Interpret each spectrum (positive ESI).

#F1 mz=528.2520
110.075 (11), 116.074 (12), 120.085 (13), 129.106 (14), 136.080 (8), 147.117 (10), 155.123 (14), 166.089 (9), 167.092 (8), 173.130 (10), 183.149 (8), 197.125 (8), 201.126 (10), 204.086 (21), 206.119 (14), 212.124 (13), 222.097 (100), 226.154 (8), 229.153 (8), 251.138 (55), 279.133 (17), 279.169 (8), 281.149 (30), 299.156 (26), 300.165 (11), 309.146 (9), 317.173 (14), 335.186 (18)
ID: Best ion formula, uncertain: C24H38N3O10+. Retention 3.5 min.
Peak assignments: 335.186 = C19H27O5+ | 317.173 = C14H25N2O6+ | 309.146 = C15H21N2O5+ | 300.165 = C11H26NO8+ | 281.149 = C14H21N2O4+ | 279.169 = C15H23N2O3+ | 279.133 = C14H19N2O4+ | 251.138 = C13H19N2O3+ | 226.154 = C11H20N3O2+ | 222.097 = C8H16NO6+ | 212.124 = C6H18N3O5+ | 206.119 = C12H16NO2+ | 201.126 = C12H15N3+• | 183.149 = C10H19N2O+ | 173.130 = C8H17N2O2+ | 167.092 = C6H15O5+ | 147.117 = C11H15+

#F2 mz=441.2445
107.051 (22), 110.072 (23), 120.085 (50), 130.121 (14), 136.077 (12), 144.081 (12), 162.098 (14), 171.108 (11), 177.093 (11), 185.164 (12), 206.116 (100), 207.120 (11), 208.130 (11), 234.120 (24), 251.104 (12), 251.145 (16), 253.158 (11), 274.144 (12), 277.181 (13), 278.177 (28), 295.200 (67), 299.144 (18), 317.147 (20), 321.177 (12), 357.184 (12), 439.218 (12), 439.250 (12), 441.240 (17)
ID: Low-mass fragments fit 144.081 C10H10N+, 136.077 C8H10NO+. Retention 3.9 min.

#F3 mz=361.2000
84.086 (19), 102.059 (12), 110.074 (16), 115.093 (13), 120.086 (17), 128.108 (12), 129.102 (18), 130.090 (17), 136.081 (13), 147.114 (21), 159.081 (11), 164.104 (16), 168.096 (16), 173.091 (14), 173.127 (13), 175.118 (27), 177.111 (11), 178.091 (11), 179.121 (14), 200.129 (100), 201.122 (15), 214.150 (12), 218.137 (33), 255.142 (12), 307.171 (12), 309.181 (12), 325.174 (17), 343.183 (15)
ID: Mass differences fit 3 H2O to 307.171. Low-mass fragments fit 128.108 C7H14NO+. Retention 2.7 min.

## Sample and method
Organism: Mus musculus
Mass spectrometer: maXis 4G
Preparation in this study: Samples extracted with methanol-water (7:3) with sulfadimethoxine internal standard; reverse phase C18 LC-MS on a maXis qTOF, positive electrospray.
Treatment: taurocholic acid gavage
Material: colon
Extract: methanol-water (7:3)
Title: Bile acids gavage experiment
MassIVE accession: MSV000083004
